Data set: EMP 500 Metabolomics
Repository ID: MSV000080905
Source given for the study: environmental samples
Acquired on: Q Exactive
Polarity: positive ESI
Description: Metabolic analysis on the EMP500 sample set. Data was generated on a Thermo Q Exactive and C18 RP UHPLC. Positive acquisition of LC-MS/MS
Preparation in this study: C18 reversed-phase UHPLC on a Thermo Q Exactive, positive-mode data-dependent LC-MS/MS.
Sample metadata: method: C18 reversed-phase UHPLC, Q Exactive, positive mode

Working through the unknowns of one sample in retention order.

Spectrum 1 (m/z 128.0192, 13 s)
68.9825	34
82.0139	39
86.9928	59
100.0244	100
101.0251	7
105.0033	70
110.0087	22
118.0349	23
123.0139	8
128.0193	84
Likely magnesium adduct ion: MgC3H6NO3+. (p = 0.73)

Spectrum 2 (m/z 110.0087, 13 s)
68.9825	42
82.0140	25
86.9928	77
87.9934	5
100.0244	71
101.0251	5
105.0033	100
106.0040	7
Likely magnesium adduct ion: MgC3H4NO2+. (p = 0.96)

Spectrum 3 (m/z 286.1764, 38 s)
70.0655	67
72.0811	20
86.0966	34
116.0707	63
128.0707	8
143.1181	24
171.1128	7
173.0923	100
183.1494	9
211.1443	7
Tentatively Ile-Pro-Gly, CCC(C)C(N)C(=O)N1CCCC1C(=O)NCC(=O)O or a related isomer (C13H23N3O4, [M+H]+). (p = 0.50).
Fragment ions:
m/z 70.0655 C4H8N+
m/z 72.0811 C4H10N+
m/z 86.0966 C5H12N+
m/z 116.0707 C5H10NO2+
m/z 128.0707 C6H10NO2+
m/z 143.1181 C7H15N2O+
m/z 171.1128 C8H15N2O2+
m/z 173.0923 C7H13N2O3+
m/z 183.1494 C10H19N2O+
m/z 211.1443 C11H19N2O2+ loss of C2H5NO2
Possible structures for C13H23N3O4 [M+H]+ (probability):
Leu-Pro-Gly, CC(C)CC(N)C(=O)N1CCCC1C(=O)NCC(=O)O 0.30
Ile-Pro-Gly, CCC(C)C(N)C(=O)N1CCCC1C(=O)NCC(=O)O 0.10
other 0.60

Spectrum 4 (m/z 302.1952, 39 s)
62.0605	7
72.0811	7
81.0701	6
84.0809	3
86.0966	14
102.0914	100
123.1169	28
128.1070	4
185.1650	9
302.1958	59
C15H28NO5+; most likely C15H27NO5 as [M+H]+. No structure assigned. (p = 0.70).
Fragment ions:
m/z 62.0605 C2H8NO+
m/z 72.0811 C4H10N+
m/z 81.0701 C6H9+
m/z 86.0966 C5H12N+
m/z 102.0914 C5H12NO+
m/z 123.1169 C9H15+
m/z 302.1958 precursor
Possible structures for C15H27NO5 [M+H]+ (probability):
CC1(C)CC(OC(=O)CCC(=O)O)CC(C)(C)N1CCO 0.18
CCON1C(C)(C)CC(OC(=O)CCC(=O)O)CC1(C)C 0.05
other 0.77

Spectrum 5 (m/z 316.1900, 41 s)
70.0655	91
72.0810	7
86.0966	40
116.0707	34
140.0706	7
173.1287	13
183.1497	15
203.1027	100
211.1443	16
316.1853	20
Small ions: 116.0707 C5H10NO2+, 86.0966 C5H12N+, 72.0810 C4H10N+, 70.0655 C4H8N+. Commonly read as 86.0966 (leucine or isoleucine immonium), 70.0655 (proline immonium), though other structures fit. No confident formula. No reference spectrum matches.

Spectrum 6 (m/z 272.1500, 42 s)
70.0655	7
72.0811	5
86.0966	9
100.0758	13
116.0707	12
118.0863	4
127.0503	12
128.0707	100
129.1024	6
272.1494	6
Tentative composition C13H22NO5+. (p = 0.63).
Fragment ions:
m/z 70.0655 C4H8N+
m/z 72.0811 C4H10N+
m/z 86.0966 C5H12N+
m/z 100.0758 C5H10NO+
m/z 116.0707 C5H10NO2+
m/z 118.0863 C5H12NO2+
m/z 128.0707 C6H10NO2+
m/z 272.1494 precursor

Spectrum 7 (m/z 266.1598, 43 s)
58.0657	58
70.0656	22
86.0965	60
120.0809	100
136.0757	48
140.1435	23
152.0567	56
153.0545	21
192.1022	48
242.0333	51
Tentative composition C11H24NO6+. This scan alone may not settle the call. (p = 0.87).
Fragment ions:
m/z 153.0545 C8H9O3+

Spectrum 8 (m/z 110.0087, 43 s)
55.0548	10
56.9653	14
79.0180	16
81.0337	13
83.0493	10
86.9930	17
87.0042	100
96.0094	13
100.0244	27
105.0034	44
Likely magnesium adduct ion: MgC3H4NO2+. (p = 0.94)

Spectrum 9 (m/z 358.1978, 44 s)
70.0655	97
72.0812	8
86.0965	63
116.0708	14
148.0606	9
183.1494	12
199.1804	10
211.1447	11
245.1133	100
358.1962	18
Tentatively Ile-Pro-Glu, CCC(C)C(N)C(=O)N1CCCC1C(=O)NC(CCC(=O)O)C(=O)O or a related isomer (C16H27N3O6, [M+H]+). (p = 0.52).
Fragment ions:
m/z 70.0655 C4H8N+
m/z 72.0812 C4H10N+
m/z 86.0965 C5H12N+
m/z 116.0708 C5H10NO2+
m/z 148.0606 C5H10NO4+
m/z 183.1494 C10H19N2O+
m/z 199.1804 C11H23N2O+
m/z 211.1447 C11H19N2O2+
m/z 245.1133 C10H17N2O5+
m/z 358.1962 precursor
Possible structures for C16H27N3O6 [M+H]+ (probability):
Ile-Pro-Glu, CCC(C)C(N)C(=O)N1CCCC1C(=O)NC(CCC(=O)O)C(=O)O 0.13
Leu-Pro-Glu, CC(C)CC(N)C(=O)N1CCCC1C(=O)NC(CCC(=O)O)C(=O)O 0.10
other 0.77

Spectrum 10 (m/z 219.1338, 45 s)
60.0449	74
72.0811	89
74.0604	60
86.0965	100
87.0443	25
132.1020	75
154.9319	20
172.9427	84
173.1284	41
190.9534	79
C9H19N2O4+; most likely C9H18N2O4 as [M+H]+. No structure assigned. (p = 0.84).
Fragment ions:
m/z 60.0449 C2H6NO+
m/z 72.0811 C4H10N+
m/z 74.0604 C3H8NO+
m/z 86.0965 C5H12N+
m/z 87.0443 C4H7O2+
m/z 132.1020 C6H14NO2+ loss of C3H5NO2
m/z 173.1284 C8H17N2O2+ loss of CH2O2
Possible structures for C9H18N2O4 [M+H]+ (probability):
Serylleucine, CC(C)CC(NC(=O)C(N)CO)C(=O)O 0.43
Ser-Ile, CCC(C)C(NC(=O)C(N)CO)C(=O)O 0.19
other 0.38

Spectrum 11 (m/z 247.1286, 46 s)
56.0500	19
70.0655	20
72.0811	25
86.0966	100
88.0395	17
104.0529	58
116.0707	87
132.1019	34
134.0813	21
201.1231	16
Tentatively Asp-Ile, CCC(C)C(NC(=O)C(N)CC(=O)O)C(=O)O or a related isomer (C10H18N2O5, [M+H]+). (p = 0.61).
Fragment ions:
m/z 56.0500 C3H6N+
m/z 70.0655 C4H8N+
m/z 72.0811 C4H10N+
m/z 86.0966 C5H12N+
m/z 88.0395 C3H6NO2+
m/z 116.0707 C5H10NO2+
m/z 132.1019 C6H14NO2+
m/z 134.0813 C5H12NO3+
m/z 201.1231 C9H17N2O3+ loss of CH2O2
Possible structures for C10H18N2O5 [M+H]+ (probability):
Asp-Ile, CCC(C)C(NC(=O)C(N)CC(=O)O)C(=O)O 0.61
aspartylleucine, CC(C)CC(NC(=O)C(N)CC(=O)O)C(=O)O 0.11
other 0.28

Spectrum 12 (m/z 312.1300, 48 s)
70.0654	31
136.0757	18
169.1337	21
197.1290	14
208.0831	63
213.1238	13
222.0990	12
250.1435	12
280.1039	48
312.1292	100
C12H18N5O5+; most likely C12H17N5O5 as [M+H]+. No structure assigned. This scan alone may not settle the call. (p = 0.79).
Fragment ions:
m/z 70.0654 C4H8N+
m/z 136.0757 C8H10NO+
m/z 169.1337 C9H17N2O+
m/z 197.1290 C10H17N2O2+
m/z 208.0831 C8H10N5O2+
m/z 213.1238 C10H17N2O3+ loss of C2HN3O2
m/z 222.0990 C9H12N5O2+ loss of C3H6O3
m/z 280.1039 C11H14N5O4+ loss of CH4O
m/z 312.1292 precursor
Possible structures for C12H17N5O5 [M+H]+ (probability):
COCNc1ncnc2c1ncn2C1OC(CO)C(O)C1O 0.35
other 0.65

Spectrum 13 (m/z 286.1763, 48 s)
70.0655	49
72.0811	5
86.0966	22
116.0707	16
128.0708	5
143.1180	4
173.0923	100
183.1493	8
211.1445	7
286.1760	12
Tentatively Ile-Pro-Gly, CCC(C)C(N)C(=O)N1CCCC1C(=O)NCC(=O)O or a related isomer (C13H23N3O4, [M+H]+). Class: Carboxylic acids and derivatives. (p = 0.51).
Fragment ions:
m/z 70.0655 C4H8N+
m/z 72.0811 C4H10N+
m/z 86.0966 C5H12N+
m/z 116.0707 C5H10NO2+
m/z 128.0708 C6H10NO2+
m/z 143.1180 C7H15N2O+
m/z 173.0923 C7H13N2O3+
m/z 183.1493 C10H19N2O+
m/z 211.1445 C11H19N2O2+ loss of C2H5NO2
m/z 286.1760 precursor
Possible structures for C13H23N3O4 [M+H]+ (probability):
Leu-Pro-Gly, CC(C)CC(N)C(=O)N1CCCC1C(=O)NCC(=O)O 0.30
Ile-Pro-Gly, CCC(C)C(N)C(=O)N1CCCC1C(=O)NCC(=O)O 0.10
other 0.60

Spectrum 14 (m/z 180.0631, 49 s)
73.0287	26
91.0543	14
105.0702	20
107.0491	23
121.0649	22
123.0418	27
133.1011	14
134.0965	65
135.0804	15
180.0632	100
Tentative composition C7H11NNaO3+. Another ion of the same compound would help confirm this.

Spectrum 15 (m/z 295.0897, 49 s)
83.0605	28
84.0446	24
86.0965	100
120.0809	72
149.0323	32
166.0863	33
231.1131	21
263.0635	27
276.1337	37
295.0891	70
Losses from the precursor: CH4O to 263.0635, C6H10O4 to 149.0323. Small ions: 86.0965 C5H12N+, 84.0446 C4H6NO+, 83.0605 C4H7N2+. Commonly read as 86.0965 (leucine or isoleucine immonium), 84.0446 (glutamate or glutamine fragment), though other structures fit. No confident formula. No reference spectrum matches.

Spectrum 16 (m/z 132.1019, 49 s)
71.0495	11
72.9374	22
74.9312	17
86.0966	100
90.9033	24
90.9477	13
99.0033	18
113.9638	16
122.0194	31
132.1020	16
C6H14NO2+; most likely C6H13NO2 as [M+H]+. No structure assigned. Some main peaks are unassigned, so the spectrum may be mixed.

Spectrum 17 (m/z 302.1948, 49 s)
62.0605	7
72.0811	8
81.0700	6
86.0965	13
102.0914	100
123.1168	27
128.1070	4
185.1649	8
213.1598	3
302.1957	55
C15H28NO5+; most likely C15H27NO5 as [M+H]+. No structure assigned. (p = 0.70).
Fragment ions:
m/z 62.0605 C2H8NO+
m/z 72.0811 C4H10N+
m/z 81.0700 C6H9+
m/z 86.0965 C5H12N+
m/z 102.0914 C5H12NO+
m/z 123.1168 C9H15+
m/z 302.1957 precursor
Possible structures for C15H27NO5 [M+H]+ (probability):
CC1(C)CC(OC(=O)CCC(=O)O)CC(C)(C)N1CCO 0.18
CCON1C(C)(C)CC(OC(=O)CCC(=O)O)CC1(C)C 0.05
other 0.77

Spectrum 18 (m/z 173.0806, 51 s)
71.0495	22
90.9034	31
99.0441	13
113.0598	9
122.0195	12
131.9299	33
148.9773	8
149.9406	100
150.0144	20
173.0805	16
Tentative composition C8H13O4+. This scan alone may not settle the call. Some main peaks are unassigned, so the spectrum may be mixed.

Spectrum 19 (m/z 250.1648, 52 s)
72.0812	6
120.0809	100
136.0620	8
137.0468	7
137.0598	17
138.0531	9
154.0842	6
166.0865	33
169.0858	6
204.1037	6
C11H24NO5+; most likely C11H23NO5 as [M+H]+. No structure assigned. This scan alone may not settle the call. (p = 0.79).
Fragment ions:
m/z 72.0812 C4H10N+
m/z 120.0809 C8H10N+
m/z 137.0598 C8H9O2+
m/z 166.0865 C9H12NO2+ loss of C2H12O3
m/z 169.0858 C9H13O3+ loss of C2H11NO2

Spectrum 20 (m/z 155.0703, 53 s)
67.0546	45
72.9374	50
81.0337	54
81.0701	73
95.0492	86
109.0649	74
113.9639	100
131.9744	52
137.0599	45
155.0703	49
Ion formula C8H11O3+; adduct and structure open. (p = 1.00).
Fragment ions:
m/z 67.0546 C5H7+ loss of C3H4O3
m/z 81.0337 C5H5O+ loss of C3H6O2
m/z 81.0701 C6H9+ loss of C2H2O3
m/z 95.0492 C6H7O+ loss of C2H4O2
m/z 109.0649 C7H9O+ loss of CH2O2
m/z 137.0599 C8H9O2+ loss of H2O
m/z 155.0703 precursor

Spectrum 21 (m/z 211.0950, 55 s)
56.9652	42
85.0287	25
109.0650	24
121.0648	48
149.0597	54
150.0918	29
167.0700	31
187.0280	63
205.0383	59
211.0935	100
Small ions: 85.0287 C4H5O2+. No confident formula. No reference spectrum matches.

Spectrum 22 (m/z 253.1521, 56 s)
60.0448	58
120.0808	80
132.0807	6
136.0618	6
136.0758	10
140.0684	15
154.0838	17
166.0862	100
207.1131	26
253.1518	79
C11H22N2NaO3+; most likely C11H22N2O3 as [M+Na]+. No structure assigned. Class: Carboxylic acids and derivatives. (p = 0.80).
Fragment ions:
m/z 60.0448 C2H6NO+
m/z 120.0808 C8H10N+
m/z 132.0807 C9H10N+
m/z 136.0758 C8H10NO+
m/z 140.0684 C5H11NNaO2+
m/z 154.0838 C6H13NNaO2+ loss of C5H9NO
m/z 166.0862 C9H12NO2+ loss of C2H10NNaO
m/z 253.1518 precursor

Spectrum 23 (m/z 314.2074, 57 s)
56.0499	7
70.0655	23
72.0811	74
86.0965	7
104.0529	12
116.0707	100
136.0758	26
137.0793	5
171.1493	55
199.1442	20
Tentatively Val-Val-Pro, CC(C)C(N)C(=O)NC(C(=O)N1CCCC1C(=O)O)C(C)C or a related isomer (C15H27N3O4, [M+H]+). Class: Carboxylic acids and derivatives. (p = 0.59).
Fragment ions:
m/z 56.0499 C3H6N+
m/z 70.0655 C4H8N+
m/z 72.0811 C4H10N+
m/z 86.0965 C5H12N+
m/z 116.0707 C5H10NO2+
m/z 136.0758 C8H10NO+
m/z 171.1493 C9H19N2O+
m/z 199.1442 C10H19N2O2+
Possible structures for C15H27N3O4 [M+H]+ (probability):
Val-Val-Pro, CC(C)C(N)C(=O)NC(C(=O)N1CCCC1C(=O)O)C(C)C 0.59
other 0.41

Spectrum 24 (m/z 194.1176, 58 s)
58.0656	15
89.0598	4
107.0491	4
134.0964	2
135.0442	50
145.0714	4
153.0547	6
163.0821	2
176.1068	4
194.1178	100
C11H16NO2+; most likely C11H15NO2 as [M+H]+. No structure assigned. (p = 0.85).
Fragment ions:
m/z 58.0656 C3H8N+
m/z 107.0491 C7H7O+ loss of C4H9NO
m/z 134.0964 C9H12N+ loss of C2H4O2
m/z 135.0442 C8H7O2+ loss of C3H9N
m/z 176.1068 C11H14NO+ loss of H2O
m/z 194.1178 precursor
Possible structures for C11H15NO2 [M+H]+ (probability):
Methedrone, CNC(C)C(=O)c1ccc(OC)cc1 0.14
other 0.86

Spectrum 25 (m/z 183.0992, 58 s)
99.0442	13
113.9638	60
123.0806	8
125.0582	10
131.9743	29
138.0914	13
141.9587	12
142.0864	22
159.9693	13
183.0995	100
Ion formula C6H11N6O+; adduct and structure open. This scan alone may not settle the call. Some main peaks are unassigned, so the spectrum may be mixed.

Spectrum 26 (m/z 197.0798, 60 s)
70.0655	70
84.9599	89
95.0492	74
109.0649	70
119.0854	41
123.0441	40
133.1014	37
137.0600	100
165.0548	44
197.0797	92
Losses from the precursor: CH4O to 165.0548, C2H4O2 to 137.0600. Small ions: 119.0854 C9H11+. No confident formula. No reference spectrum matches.

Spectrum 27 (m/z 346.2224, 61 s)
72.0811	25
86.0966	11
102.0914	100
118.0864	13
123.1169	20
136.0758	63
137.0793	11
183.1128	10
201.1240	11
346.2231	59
Tentative composition C17H32NO6+. This scan alone may not settle the call. (p = 0.71).
Fragment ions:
m/z 72.0811 C4H10N+
m/z 86.0966 C5H12N+
m/z 102.0914 C5H12NO+
m/z 118.0864 C5H12NO2+
m/z 123.1169 C9H15+
m/z 136.0758 C8H10NO+
m/z 346.2231 precursor

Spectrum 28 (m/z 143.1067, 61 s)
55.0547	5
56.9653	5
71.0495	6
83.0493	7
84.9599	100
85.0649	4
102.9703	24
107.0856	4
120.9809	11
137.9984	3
Tentative composition C8H15O2+. Some main peaks are unassigned, so the spectrum may be mixed.

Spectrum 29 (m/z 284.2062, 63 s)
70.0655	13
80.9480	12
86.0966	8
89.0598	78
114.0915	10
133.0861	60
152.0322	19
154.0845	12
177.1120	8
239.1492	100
C12H30NO6+; most likely C12H26O6 as [M+NH4]+. No structure assigned. Class: Organooxygen compounds. (p = 0.88).
Fragment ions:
m/z 89.0598 C4H9O2+
m/z 133.0861 C6H13O3+
m/z 239.1492 C10H23O6+ loss of C2H7N
Possible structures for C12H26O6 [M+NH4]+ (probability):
3,6,9,12,15-Pentaoxaheptadecan-1-ol, CCOCCOCCOCCOCCOCCO 0.53
other 0.47

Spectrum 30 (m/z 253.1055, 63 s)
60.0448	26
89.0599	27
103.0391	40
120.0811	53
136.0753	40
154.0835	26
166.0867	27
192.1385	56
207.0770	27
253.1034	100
Small ions: 120.0811 C8H10N+, 103.0391 C4H7O3+, 89.0599 C4H9O2+, 60.0448 C2H6NO+. Commonly read as 120.0811 (phenylalanine immonium), 89.0599 (polyethylene glycol unit), though other structures fit. No confident formula. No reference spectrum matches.

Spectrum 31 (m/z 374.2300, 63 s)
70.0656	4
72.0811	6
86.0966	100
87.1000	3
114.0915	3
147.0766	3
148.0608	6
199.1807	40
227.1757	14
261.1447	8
Tentatively Ile-Ile-Glu, CCC(C)C(N)C(=O)NC(C(=O)NC(CCC(=O)O)C(=O)O)C(C)CC or a related isomer (C17H31N3O6, [M+H]+). (p = 0.51).
Fragment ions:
m/z 72.0811 C4H10N+
m/z 86.0966 C5H12N+
m/z 148.0608 C5H10NO4+
m/z 199.1807 C11H23N2O+
m/z 227.1757 C12H23N2O2+
m/z 261.1447 C11H21N2O5+
Possible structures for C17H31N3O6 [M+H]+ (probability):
Ile-Ile-Glu, CCC(C)C(N)C(=O)NC(C(=O)NC(CCC(=O)O)C(=O)O)C(C)CC 0.16
Leu-Leu-Glu, CC(C)CC(N)C(=O)NC(CC(C)C)C(=O)NC(CCC(=O)O)C(=O)O 0.10
Ile-Leu-Glu, CCC(C)C(N)C(=O)NC(CC(C)C)C(=O)NC(CCC(=O)O)C(=O)O 0.07
Leu-Ile-Glu, CCC(C)C(NC(=O)C(N)CC(C)C)C(=O)NC(CCC(=O)O)C(=O)O 0.05
other 0.62

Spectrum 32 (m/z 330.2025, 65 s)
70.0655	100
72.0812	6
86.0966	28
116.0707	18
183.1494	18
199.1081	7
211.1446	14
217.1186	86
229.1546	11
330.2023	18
Tentatively Ile-Pro-Thr, CCC(C)C(N)C(=O)N1CCCC1C(=O)NC(C(=O)O)C(C)O or a related isomer (C15H27N3O5, [M+H]+). (p = 0.61).
Fragment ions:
m/z 70.0655 C4H8N+
m/z 72.0812 C4H10N+
m/z 86.0966 C5H12N+
m/z 116.0707 C5H10NO2+
m/z 183.1494 C10H19N2O+
m/z 199.1081 C9H15N2O3+
m/z 211.1446 C11H19N2O2+
m/z 217.1186 C9H17N2O4+
m/z 229.1546 C11H21N2O3+
m/z 330.2023 precursor
Possible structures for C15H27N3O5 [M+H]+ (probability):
Ile-Pro-Thr, CCC(C)C(N)C(=O)N1CCCC1C(=O)NC(C(=O)O)C(C)O 0.61
Leu-Pro-Thr, CC(C)CC(N)C(=O)N1CCCC1C(=O)NC(C(=O)O)C(C)O 0.12
other 0.27

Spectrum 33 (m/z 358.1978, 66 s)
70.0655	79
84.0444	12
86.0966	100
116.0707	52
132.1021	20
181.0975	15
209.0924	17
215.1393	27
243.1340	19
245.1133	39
Tentatively Ile-Pro-Glu, CCC(C)C(N)C(=O)N1CCCC1C(=O)NC(CCC(=O)O)C(=O)O or a related isomer (C16H27N3O6, [M+H]+). (p = 0.50).
Fragment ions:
m/z 70.0655 C4H8N+
m/z 84.0444 C4H6NO+
m/z 86.0966 C5H12N+
m/z 116.0707 C5H10NO2+
m/z 132.1021 C6H14NO2+
m/z 181.0975 C9H13N2O2+
m/z 209.0924 C10H13N2O3+
m/z 215.1393 C10H19N2O3+
m/z 243.1340 C11H19N2O4+
m/z 245.1133 C10H17N2O5+

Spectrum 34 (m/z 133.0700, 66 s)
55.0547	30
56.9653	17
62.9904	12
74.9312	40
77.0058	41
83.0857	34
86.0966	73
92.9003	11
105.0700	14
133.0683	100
Small ions: 83.0857 C6H11+, 55.0547 C4H7+. No confident formula. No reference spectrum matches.
